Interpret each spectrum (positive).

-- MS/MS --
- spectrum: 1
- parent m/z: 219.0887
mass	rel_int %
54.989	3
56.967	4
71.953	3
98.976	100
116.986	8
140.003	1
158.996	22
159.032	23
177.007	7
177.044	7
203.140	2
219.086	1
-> Likely metal adduct ion. Retention 0.1 min.

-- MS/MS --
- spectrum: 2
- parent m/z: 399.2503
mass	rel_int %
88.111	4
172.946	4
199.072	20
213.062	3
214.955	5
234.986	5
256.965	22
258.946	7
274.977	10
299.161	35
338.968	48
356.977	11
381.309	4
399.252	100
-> Composition C18H40O7P+; not identified further. Retention 0.2 min.

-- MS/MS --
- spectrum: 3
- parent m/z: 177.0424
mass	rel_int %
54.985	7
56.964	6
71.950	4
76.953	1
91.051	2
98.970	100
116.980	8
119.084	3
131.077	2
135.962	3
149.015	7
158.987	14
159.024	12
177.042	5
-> Likely metal adduct ion. A better scan would help confirm this. Retention 0.2 min.

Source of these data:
Run type: pooled QC
Method: reversed phase LC-QTOF
Study: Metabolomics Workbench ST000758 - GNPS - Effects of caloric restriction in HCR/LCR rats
